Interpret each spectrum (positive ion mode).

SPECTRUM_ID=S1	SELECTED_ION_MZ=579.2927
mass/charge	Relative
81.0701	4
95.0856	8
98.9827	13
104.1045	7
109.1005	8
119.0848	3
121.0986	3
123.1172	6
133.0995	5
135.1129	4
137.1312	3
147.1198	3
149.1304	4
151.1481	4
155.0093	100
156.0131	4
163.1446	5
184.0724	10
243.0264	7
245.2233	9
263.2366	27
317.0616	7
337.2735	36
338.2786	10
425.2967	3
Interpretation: Tentative composition C27H48O11P+. (p = 0.80). RT 6.1 min.
Assigned peaks: m/z 337.2735 C21H37O3+; m/z 263.2366 C18H31O+; m/z 155.0093 C3H8O5P+; m/z 151.1481 C11H19+; m/z 133.0995 C10H13+; m/z 123.1172 C9H15+; m/z 109.1005 C8H13+; m/z 98.9827 H4O4P+; m/z 95.0856 C7H11+; m/z 81.0701 C6H9+

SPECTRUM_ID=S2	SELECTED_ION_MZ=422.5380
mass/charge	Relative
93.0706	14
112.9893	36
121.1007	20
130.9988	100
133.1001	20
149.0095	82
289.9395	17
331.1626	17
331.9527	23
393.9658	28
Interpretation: Low-mass fragments fit 133.1001 C10H13+, 121.1007 C9H13+. RT 6.1 min.

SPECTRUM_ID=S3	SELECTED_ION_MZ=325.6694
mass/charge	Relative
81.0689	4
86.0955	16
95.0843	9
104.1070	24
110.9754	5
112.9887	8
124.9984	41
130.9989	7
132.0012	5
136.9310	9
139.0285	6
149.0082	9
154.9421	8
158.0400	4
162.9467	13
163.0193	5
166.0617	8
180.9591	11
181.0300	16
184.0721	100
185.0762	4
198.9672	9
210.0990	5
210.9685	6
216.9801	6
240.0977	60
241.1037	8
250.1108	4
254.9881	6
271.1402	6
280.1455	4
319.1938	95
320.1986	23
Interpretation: Low-mass fragments fit 104.1070 C5H14NO+, 95.0843 C7H11+, 86.0955 C5H12N+. RT 6.2 min.

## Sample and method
Sample origin: Mus musculus
Acquired on: maXis
Study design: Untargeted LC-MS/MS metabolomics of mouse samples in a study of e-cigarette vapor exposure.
Run details: extract: methanol; method: C18 reversed-phase UHPLC, positive mode, maXis Impact
Project: SEED - - E-cig
Tags: E-cig vapor, mouse, untargeted, metabolome
